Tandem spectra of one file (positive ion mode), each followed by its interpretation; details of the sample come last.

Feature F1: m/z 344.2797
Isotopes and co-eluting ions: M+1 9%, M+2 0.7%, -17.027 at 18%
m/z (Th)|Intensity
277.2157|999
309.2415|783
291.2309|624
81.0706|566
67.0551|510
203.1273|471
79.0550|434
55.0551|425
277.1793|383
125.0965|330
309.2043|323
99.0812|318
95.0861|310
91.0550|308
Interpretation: Likely formula C19H34O4 ([M+NH4]+, ion C19H38NO4+). Observed at 2.9 min.
Peaks: m/z 309.2415 C19H33O3+ (H2O + NH3 lost); m/z 277.2157 C18H29O2+ (CH9NO2 lost); m/z 203.1273 C10H19O4+ (C9H19N lost); m/z 125.0965 C8H13O+; m/z 99.0812 C6H11O+; m/z 95.0861 C7H11+; m/z 91.0550 C7H7+; m/z 81.0706 C6H9+; m/z 79.0550 C6H7+; m/z 67.0551 C5H7+; m/z 55.0551 C4H7+

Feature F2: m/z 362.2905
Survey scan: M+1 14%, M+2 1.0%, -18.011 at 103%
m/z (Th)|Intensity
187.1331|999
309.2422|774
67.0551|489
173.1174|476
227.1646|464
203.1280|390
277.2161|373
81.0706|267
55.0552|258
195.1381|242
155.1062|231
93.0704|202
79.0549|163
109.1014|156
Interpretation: Likely formula C19H36O5 ([M+NH4]+, ion C19H40NO5+). Observed at 3.0 min.
Peaks: m/z 309.2422 C19H33O3+ (2 H2O + NH3 lost); m/z 277.2161 C18H29O2+ (CH11NO3 lost); m/z 203.1280 C10H19O4+ (C9H21NO lost); m/z 195.1381 C12H19O2+ (C7H21NO3 lost); m/z 187.1331 C10H19O3+ (C9H21NO2 lost); m/z 173.1174 C9H17O3+ (C10H23NO2 lost); m/z 155.1062 C9H15O2+; m/z 109.1014 C8H13+; m/z 93.0704 C7H9+; m/z 81.0706 C6H9+; m/z 79.0549 C6H7+; m/z 67.0551 C5H7+; m/z 55.0552 C4H7+

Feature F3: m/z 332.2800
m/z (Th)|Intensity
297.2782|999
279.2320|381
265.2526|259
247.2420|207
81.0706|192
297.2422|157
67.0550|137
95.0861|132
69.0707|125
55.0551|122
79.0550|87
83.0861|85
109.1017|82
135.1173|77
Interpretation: Ion formula C18H38NO4+; adduct and structure open. This scan alone may not settle the call. The spectrum may be mixed. Observed at 3.1 min.

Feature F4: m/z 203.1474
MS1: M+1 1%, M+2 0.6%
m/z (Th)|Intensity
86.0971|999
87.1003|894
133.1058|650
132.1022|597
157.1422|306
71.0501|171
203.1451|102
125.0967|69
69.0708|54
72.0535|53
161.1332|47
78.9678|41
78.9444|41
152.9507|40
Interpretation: Ion formula C10H20NO3+; adduct and structure open. What was isolated is the M+1 isotope of that ion. Observed at 3.4 min.

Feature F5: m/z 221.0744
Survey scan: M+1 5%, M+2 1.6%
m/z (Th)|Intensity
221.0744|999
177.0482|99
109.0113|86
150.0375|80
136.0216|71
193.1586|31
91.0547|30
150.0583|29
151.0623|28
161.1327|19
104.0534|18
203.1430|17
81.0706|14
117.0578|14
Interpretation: [M+H]+ of C11H12N2OS, probably 2-(4-Morpholinyl)benzothiazole, c1ccc2sc(N3CCOCC3)nc2c1. Observed at 3.4 min.
Peaks: m/z 221.0744 precursor; m/z 177.0482 C9H9N2S+ (C2H4O lost); m/z 150.0375 C8H8NS+ (C3H5NO lost); m/z 136.0216 C7H6NS+ from *c1nc2ccccc2s1; m/z 117.0578 C8H7N+•; m/z 109.0113 C6H5S+ (C5H8N2O lost); m/z 91.0547 C7H7+ (C4H6N2OS lost); m/z 81.0706 C6H9+ (C5H4N2OS lost)
Possible structures for C11H12N2OS [M+H]+ (probability): 75% 2-(4-Morpholinyl)benzothiazole, c1ccc2sc(N3CCOCC3)nc2c1; 25% not listed

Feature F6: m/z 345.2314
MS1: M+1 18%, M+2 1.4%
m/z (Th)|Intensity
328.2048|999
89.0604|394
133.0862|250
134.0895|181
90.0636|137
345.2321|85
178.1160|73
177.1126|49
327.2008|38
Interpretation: Ion formula C14H34NO8+; adduct and structure open. What was isolated is the M+1 isotope of that ion. Observed at 3.5 min.

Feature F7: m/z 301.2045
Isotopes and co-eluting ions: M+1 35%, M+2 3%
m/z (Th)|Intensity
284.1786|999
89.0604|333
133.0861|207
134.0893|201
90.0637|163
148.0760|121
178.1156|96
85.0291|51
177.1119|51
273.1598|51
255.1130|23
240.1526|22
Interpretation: Ion formula probably C12H30NO7+. What was isolated is the M+1 isotope of that ion. Observed at 3.5 min.

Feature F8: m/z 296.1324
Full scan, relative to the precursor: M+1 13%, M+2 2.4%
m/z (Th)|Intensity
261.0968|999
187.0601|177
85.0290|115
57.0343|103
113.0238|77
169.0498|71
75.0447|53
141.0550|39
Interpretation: Fragments with one fitting formula: 113.0238 C5H5O3+, 85.0290 C4H5O2+, 75.0447 C3H7O2+, 57.0343 C3H5O+. No formula scored well. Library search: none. Observed at 4.0 min.

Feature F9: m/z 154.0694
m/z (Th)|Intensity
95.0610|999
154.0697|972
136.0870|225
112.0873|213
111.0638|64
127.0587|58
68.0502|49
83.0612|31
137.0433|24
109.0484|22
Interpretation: [M+H]+ of C7H8N2O2, probably N1-Methyl-2-pyridone-5-carboxamide, Cn1cc(C(N)=O)ccc1=O. Class: Pyridines and derivatives. What was isolated is the M+1 isotope of that ion. The spectrum may be mixed. Observed at 4.8 min.

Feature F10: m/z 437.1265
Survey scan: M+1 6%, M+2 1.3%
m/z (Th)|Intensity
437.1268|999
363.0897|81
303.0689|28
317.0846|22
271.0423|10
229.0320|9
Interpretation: Likely formula C15H26O13 ([M+Na]+, ion C15H26NaO13+). Observed at 6.5 min.
Peaks: m/z 437.1268 precursor; m/z 363.0897 C12H20NaO11+ (C3H6O2 lost); m/z 317.0846 C11H18NaO9+ (C4H8O4 lost); m/z 303.0689 C10H16NaO9+ (C5H10O4 lost); m/z 271.0423 C9H12NaO8+ (C6H14O5 lost); m/z 229.0320 C7H10NaO7+
Possible structures for C15H26O13 [M+Na]+ (probability): 45% O=C(CC(O)(CC(=O)OCC(O)CO)C(=O)OCC(O)CO)OCC(O)CO; 55% not listed

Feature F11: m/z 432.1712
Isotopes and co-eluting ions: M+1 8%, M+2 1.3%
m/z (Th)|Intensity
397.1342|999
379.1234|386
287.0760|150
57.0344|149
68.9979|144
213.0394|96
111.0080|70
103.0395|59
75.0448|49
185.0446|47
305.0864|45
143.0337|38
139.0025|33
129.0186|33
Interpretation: [M+NH4]+ of C15H26O13; best candidate, uncertain: O=C(CC(O)(CC(=O)OCC(O)CO)C(=O)OCC(O)CO)OCC(O)CO. Observed at 6.5 min.
Peaks: m/z 397.1342 C15H25O12+ (H2O + NH3 lost); m/z 379.1234 C15H23O11+ (2 H2O + NH3 lost); m/z 305.0864 C12H17O9+ (C3H13NO4 lost); m/z 287.0760 C12H15O8+ (C3H15NO5 lost); m/z 213.0394 C9H9O6+; m/z 185.0446 C8H9O5+; m/z 111.0080 C5H3O3+; m/z 103.0395 C4H7O3+; m/z 75.0448 C3H7O2+; m/z 68.9979 C3HO2+; m/z 57.0344 C3H5O+
Possible structures for C15H26O13 [M+NH4]+ (probability): 68% O=C(CC(O)(CC(=O)OCC(O)CO)C(=O)OCC(O)CO)OCC(O)CO; 32% not listed

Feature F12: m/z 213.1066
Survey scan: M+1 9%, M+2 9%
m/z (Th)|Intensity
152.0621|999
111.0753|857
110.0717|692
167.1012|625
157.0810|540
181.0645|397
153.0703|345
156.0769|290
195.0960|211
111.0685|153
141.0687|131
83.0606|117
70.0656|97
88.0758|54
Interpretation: Ion formula C9H14N3O3+; adduct and structure open. What was isolated is the M+1 isotope of that ion. Observed at 6.5 min.

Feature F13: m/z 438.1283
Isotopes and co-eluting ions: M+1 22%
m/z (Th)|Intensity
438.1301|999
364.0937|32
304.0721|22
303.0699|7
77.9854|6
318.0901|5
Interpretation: Ion formula probably C15H26NaO13+. What was isolated is the M+1 isotope of that ion. Observed at 6.7 min.

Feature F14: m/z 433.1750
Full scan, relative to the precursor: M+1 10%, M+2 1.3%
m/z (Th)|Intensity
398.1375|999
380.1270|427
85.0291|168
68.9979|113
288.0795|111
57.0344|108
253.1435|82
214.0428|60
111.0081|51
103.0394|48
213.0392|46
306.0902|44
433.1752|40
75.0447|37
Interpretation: Ion formula probably C15H30NO13+. What was isolated is the M+1 isotope of that ion. Observed at 6.7 min.

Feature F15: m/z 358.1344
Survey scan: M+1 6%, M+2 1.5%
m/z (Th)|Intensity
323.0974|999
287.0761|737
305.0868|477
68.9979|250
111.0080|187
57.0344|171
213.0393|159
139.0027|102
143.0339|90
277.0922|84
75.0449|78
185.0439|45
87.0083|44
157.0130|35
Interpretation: Tentatively O=C(CC(O)(CC(=O)OCC(O)CO)C(=O)O)OCC(O)CO or a related isomer (C12H20O11, [M+NH4]+). Observed at 6.7 min.
Peaks: m/z 323.0974 C12H19O10+ (H2O + NH3 lost); m/z 305.0868 C12H17O9+ (2 H2O + NH3 lost); m/z 287.0761 C12H15O8+ (H9NO3 lost); m/z 277.0922 C11H17O8+ (CH7NO3 lost); m/z 213.0393 C9H9O6+ (C3H15NO5 lost); m/z 185.0439 C8H9O5+ (C4H15NO6 lost); m/z 143.0339 C6H7O4+; m/z 111.0080 C5H3O3+; m/z 87.0083 C3H3O3+; m/z 75.0449 C3H7O2+; m/z 68.9979 C3HO2+; m/z 57.0344 C3H5O+
Possible structures for C12H20O11 [M+NH4]+ (probability): 33% O=C(CC(O)(CC(=O)OCC(O)CO)C(=O)O)OCC(O)CO; 12% O=C(O)CC(O)(CC(=O)OCC(O)CO)C(=O)OCC(O)CO; 55% not listed

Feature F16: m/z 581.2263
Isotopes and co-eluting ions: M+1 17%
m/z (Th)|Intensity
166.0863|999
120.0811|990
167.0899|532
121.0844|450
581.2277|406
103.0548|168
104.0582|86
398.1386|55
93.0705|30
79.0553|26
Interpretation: Fragments with one fitting formula: 120.0811 C8H10N+, 103.0548 C8H7+. Possible markers: 120.0811 (phenylalanine immonium). No formula scored well. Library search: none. Observed at 7.0 min.

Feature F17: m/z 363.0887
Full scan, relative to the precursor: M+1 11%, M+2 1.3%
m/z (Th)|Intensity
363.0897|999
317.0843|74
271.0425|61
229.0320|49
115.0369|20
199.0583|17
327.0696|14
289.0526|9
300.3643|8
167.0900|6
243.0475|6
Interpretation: Ion formula probably C12H20NaO11+. Observed at 7.1 min.
Peaks: m/z 363.0897 precursor; m/z 317.0843 C11H18NaO9+ (CH2O2 lost); m/z 289.0526 C9H14NaO9+ (C3H6O2 lost); m/z 271.0425 C9H12NaO8+ (C3H8O3 lost); m/z 243.0475 C8H12NaO7+ (C4H8O4 lost); m/z 229.0320 C7H10NaO7+ (C5H10O4 lost); m/z 199.0583 C7H12NaO5+ (C5H8O6 lost); m/z 115.0369 C3H8NaO3+

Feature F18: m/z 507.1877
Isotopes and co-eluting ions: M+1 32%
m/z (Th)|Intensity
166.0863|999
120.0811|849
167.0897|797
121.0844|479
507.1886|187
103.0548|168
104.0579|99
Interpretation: Fragments with one fitting formula: 120.0811 C8H10N+, 103.0548 C8H7+. Possible markers: 120.0811 (phenylalanine immonium). Candidate ion formulas, none certain: C26H27N4O7+ 0.12. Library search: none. Observed at 7.2 min.

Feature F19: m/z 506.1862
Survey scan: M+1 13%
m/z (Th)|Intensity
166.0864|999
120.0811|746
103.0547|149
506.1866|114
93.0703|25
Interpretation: Candidate ion formulas, none certain: C21H32NO13+ 0.88. The first would be C21H28O13 as [M+NH4]+. If C21H32NO13+: assigned ions: 166.0864 C9H12NO2+, 103.0547 C8H7+. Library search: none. Observed at 7.2 min.

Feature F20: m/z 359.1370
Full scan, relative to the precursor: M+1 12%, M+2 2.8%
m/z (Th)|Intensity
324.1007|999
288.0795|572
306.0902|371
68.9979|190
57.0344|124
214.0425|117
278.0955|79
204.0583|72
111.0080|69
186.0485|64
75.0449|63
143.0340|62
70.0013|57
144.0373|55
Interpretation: Losses from the precursor: H2O + NH3 to 324.1007. Fragments with one fitting formula: 111.0080 C5H3O3+, 75.0449 C3H7O2+, 57.0344 C3H5O+. No formula scored well. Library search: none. Observed at 7.2 min.

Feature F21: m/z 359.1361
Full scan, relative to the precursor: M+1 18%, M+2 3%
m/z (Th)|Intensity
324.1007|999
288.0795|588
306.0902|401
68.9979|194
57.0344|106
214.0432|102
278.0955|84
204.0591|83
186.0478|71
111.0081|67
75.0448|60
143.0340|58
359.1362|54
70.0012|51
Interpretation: Fragments with one fitting formula: 111.0081 C5H3O3+, 75.0448 C3H7O2+, 57.0344 C3H5O+. No formula scored well. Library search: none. Observed at 7.6 min.

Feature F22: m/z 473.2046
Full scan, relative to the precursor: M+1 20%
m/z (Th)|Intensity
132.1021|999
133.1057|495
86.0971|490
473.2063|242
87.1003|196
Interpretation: Fragments with one fitting formula: 132.1021 C6H14NO2+, 86.0971 C5H12N+. Possible markers: 86.0971 (leucine or isoleucine immonium). No formula scored well. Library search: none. Observed at 7.6 min.

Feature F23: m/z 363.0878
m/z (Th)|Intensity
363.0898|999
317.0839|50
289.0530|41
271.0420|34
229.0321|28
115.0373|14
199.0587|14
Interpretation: Ion formula probably C12H20NaO11+. The spectrum may be mixed. Observed at 7.8 min.
Peaks: m/z 363.0898 precursor; m/z 317.0839 C11H18NaO9+ (CH2O2 lost); m/z 289.0530 C9H14NaO9+ (C3H6O2 lost); m/z 271.0420 C9H12NaO8+ (C3H8O3 lost); m/z 229.0321 C7H10NaO7+ (C5H10O4 lost); m/z 199.0587 C7H12NaO5+ (C5H8O6 lost); m/z 115.0373 C3H8NaO3+

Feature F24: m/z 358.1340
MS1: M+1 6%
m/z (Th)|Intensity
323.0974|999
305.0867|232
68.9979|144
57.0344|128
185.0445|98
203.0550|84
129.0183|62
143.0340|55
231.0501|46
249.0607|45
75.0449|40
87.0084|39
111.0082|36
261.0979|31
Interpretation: Tentatively O=C(CC(O)(CC(=O)OCC(O)CO)C(=O)O)OCC(O)CO or a related isomer (C12H20O11, [M+NH4]+). Observed at 8.1 min.
Peaks: m/z 323.0974 C12H19O10+ (H2O + NH3 lost); m/z 305.0867 C12H17O9+ (2 H2O + NH3 lost); m/z 249.0607 C9H13O8+ (C3H11NO3 lost); m/z 231.0501 C9H11O7+ (C3H13NO4 lost); m/z 185.0445 C8H9O5+ (C4H15NO6 lost); m/z 143.0340 C6H7O4+; m/z 129.0183 C5H5O4+; m/z 68.9979 C3HO2+; m/z 57.0344 C3H5O+
Possible structures for C12H20O11 [M+NH4]+ (probability): 41% O=C(CC(O)(CC(=O)OCC(O)CO)C(=O)O)OCC(O)CO; 12% O=C(O)CC(O)(CC(=O)OCC(O)CO)C(=O)OCC(O)CO; 47% not listed

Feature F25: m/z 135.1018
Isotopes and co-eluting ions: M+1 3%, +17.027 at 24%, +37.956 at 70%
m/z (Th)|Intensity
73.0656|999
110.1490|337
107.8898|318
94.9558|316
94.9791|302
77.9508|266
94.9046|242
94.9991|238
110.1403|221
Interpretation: Likely formula C6H14O3 ([M+H]+, ion C6H15O3+). Much of the strong signal is not assigned to this ion. Observed at 8.5 min.

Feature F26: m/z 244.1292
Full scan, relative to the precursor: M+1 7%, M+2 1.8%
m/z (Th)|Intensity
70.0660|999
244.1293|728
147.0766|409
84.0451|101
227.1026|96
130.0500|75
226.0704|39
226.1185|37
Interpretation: Likely Pro-Gln, NC(=O)CCC(NC(=O)C1CCCN1)C(=O)O or a close isomer (C10H17N3O4, [M+H]+). Observed at 9.8 min.
Peaks: m/z 244.1293 precursor; m/z 227.1026 C10H15N2O4+ (NH3 lost); m/z 147.0766 C5H11N2O3+ (C5H7NO lost); m/z 130.0500 C5H8NO3+ (C5H10N2O lost); m/z 84.0451 C4H6NO+ (C6H12N2O3 lost); m/z 70.0660 C4H8N+ (C6H10N2O4 lost)
Possible structures for C10H17N3O4 [M+H]+ (probability): 83% Pro-Gln, NC(=O)CCC(NC(=O)C1CCCN1)C(=O)O; 17% not listed

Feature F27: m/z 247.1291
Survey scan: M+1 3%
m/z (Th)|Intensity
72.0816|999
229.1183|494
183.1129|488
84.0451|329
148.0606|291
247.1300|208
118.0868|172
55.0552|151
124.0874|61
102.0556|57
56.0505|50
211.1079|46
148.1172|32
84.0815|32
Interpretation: Tentatively H-glu-val-oh, CC(C)C(NC(=O)C(N)CCC(=O)O)C(=O)O or a related isomer (C10H18N2O5, [M+H]+). Observed at 10.4 min.
Peaks: m/z 247.1300 precursor; m/z 229.1183 C10H17N2O4+ (H2O lost); m/z 211.1079 C10H15N2O3+ (2 H2O lost); m/z 183.1129 C9H15N2O2+ (CH2O2 + H2O lost); m/z 148.0606 C5H10NO4+ (C5H9NO lost); m/z 118.0868 C5H12NO2+ (C5H7NO3 lost); m/z 102.0556 C4H8NO2+ (C6H11NO3 lost); m/z 84.0451 C4H6NO+ (C6H13NO4 lost); m/z 72.0816 C4H10N+ (C6H9NO5 lost); m/z 56.0505 C3H6N+ (C7H13NO5 lost); m/z 55.0552 C4H7+ (C6H12N2O5 lost)
Possible structures for C10H18N2O5 [M+H]+ (probability): 64% H-glu-val-oh, CC(C)C(NC(=O)C(N)CCC(=O)O)C(=O)O; 4% gamma-glutamylvaline, CC(C)C(NC(=O)CCC(N)C(=O)O)C(=O)O; 32% not listed

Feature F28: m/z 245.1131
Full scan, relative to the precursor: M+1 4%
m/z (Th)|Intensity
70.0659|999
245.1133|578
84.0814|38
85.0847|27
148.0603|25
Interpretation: Likely Prolylglutamic acid, O=C(O)CCC(NC(=O)C1CCCN1)C(=O)O or a close isomer (C10H16N2O5, [M+H]+). Observed at 12.3 min.
Peaks: m/z 245.1133 precursor; m/z 70.0659 C4H8N+ (C6H9NO5 lost)
Possible structures for C10H16N2O5 [M+H]+ (probability): 75% Prolylglutamic acid, O=C(O)CCC(NC(=O)C1CCCN1)C(=O)O; 25% not listed

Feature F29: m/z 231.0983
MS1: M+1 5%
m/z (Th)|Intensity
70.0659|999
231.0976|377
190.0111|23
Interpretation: Ion formula probably C9H15N2O5+. Observed at 12.6 min.
Peaks: m/z 231.0976 precursor; m/z 70.0659 C4H8N+ (C5H7NO5 lost)

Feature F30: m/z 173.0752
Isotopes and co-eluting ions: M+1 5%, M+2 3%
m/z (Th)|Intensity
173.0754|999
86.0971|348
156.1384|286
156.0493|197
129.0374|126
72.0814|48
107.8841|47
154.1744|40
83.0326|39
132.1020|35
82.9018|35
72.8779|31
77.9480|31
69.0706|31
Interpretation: Losses from the precursor: NH3 to 156.0493. Fragments with one fitting formula: 86.0971 C5H12N+, 72.0814 C4H10N+, 69.0706 C5H9+. Possible markers: 86.0971 (leucine or isoleucine immonium). No formula scored well. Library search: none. Observed at 12.8 min.

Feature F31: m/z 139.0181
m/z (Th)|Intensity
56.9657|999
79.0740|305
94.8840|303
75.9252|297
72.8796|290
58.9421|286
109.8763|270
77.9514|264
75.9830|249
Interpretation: Likely inorganic or metal-containing ion. Observed at 15.1 min.

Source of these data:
Organism: Homo sapiens
Acquired on: Thermo Q Exactive HF hybrid Orbitrap
Material: feces
Clinical group: not peanut allergic (tolerant)
Time: infancy
This injection: chromatography: HILIC; SeQuant ZIC-pHILIC (150 x 2.1 mm,5um); allergic infant: Tolerant infant
Study: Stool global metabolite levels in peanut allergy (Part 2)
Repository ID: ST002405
